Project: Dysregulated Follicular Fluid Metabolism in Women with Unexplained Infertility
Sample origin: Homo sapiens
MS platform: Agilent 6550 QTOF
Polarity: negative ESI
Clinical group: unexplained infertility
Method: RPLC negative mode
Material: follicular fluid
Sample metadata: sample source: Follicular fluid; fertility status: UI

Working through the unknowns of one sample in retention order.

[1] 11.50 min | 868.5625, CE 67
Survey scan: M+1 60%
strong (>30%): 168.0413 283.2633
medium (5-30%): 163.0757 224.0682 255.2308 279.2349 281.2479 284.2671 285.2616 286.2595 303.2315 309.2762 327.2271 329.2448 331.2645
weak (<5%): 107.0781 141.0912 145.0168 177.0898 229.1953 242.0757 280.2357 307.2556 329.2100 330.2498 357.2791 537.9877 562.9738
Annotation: Best ion formula, uncertain: C45H84NNaO11P-. This ion alone may not settle the call. (p = 0.83).
Annotated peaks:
  m/z 163.0757 C10H11O2-
  m/z 255.2308 C16H31O2-
  m/z 281.2479 C18H33O2-
  m/z 283.2633 C18H35O2-
  m/z 303.2315 C20H31O2-

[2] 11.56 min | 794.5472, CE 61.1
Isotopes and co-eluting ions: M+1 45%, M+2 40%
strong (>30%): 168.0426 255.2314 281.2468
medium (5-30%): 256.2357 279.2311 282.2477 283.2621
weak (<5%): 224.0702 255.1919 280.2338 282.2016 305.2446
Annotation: A weak lead: PC 34:1, C42H82NO8P, [M+Cl]-. (p = 0.52).
Annotated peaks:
  m/z 255.2314 C16H31O2-
  m/z 279.2311 C18H31O2-
  m/z 281.2468 C18H33O2-
  m/z 283.2621 C18H35O2-

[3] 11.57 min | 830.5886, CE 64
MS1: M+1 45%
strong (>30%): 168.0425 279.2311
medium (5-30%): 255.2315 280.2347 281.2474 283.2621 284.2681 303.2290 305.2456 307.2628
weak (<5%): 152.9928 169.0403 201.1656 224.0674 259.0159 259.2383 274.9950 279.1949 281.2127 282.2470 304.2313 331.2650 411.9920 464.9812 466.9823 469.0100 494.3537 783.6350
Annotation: Probably PC 36:2, C44H84NO8P, as [M+HCOO]-. (p = 0.74).
Annotated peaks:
  m/z 168.0425 C4H11NO4P-
  m/z 224.0674 C7H15NO5P-
  m/z 255.2315 C16H31O2-
  m/z 279.1949 C17H27O3-
  m/z 279.2311 C18H31O2-
  m/z 281.2474 C18H33O2-
  m/z 283.2621 C18H35O2-
  m/z 303.2290 C20H31O2-
  m/z 305.2456 C20H33O2-
  m/z 307.2628 C20H35O2-

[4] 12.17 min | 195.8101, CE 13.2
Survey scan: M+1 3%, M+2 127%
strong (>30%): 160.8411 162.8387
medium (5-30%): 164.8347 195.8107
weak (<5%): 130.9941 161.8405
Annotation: Reads as inorganic or metal-containing ion. (p = 0.80)

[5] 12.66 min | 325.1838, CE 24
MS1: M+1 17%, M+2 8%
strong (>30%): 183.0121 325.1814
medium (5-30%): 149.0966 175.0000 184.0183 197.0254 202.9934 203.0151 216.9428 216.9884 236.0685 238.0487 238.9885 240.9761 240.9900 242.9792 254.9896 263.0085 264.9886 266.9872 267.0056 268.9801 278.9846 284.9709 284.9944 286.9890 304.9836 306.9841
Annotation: Composition C18H29O3S-; not identified further. A better scan would help confirm this.

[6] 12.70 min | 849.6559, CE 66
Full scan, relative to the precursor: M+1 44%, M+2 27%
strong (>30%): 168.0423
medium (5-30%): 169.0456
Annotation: A weak lead: SM 42:1;O2, C47H95N2O6P, [M+Cl]-. (p = 0.54)

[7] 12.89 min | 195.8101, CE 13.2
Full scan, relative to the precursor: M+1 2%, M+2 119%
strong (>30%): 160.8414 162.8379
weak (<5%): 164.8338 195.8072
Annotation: Reads as inorganic or metal-containing ion. (p = 0.80)

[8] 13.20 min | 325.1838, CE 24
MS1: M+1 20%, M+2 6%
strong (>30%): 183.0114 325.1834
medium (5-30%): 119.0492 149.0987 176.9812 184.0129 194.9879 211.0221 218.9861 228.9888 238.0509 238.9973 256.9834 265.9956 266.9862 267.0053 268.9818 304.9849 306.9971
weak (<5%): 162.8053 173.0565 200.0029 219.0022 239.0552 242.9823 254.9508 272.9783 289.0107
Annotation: Composition C18H29O3S-; not identified further. A better scan would help confirm this.
